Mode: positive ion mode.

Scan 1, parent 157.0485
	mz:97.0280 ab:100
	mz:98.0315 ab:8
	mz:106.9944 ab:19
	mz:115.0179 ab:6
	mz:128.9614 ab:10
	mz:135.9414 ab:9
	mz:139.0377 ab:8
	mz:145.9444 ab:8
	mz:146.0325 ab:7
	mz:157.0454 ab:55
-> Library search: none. Ranked ion formulas (unconfirmed): C7H9O4+ 0.80. Top candidate: [M+H]+ of C7H8O4. Under C7H9O4+: main product ions: 139.0377 C7H7O3+, 97.0280 C5H5O2+. Mass differences fit C2H4O2 to 97.0280. tR 1.0 min.

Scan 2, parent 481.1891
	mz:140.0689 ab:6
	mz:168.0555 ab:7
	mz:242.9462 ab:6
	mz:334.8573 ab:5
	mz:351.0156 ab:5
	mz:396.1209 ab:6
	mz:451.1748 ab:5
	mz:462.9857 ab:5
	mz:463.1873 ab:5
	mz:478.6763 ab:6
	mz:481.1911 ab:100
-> Tentative composition C18H34NaO13+. Another ion of the same compound would help confirm this. tR 1.8 min.

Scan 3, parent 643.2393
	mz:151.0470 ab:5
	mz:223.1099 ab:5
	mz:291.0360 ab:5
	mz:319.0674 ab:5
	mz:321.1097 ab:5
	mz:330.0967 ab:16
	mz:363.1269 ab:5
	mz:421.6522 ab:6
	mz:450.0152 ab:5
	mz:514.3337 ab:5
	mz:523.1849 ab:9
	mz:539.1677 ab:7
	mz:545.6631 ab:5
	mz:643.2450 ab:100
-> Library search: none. No confident formula. tR 2.0 min.

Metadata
Source: Homo sapiens
Mass spectrometer: maXis
Preparation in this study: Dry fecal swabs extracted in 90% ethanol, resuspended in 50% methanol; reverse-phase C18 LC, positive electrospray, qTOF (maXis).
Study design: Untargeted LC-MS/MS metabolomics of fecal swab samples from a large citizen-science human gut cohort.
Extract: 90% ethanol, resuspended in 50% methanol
Material: feces
Project: AmericanGut3K dataset
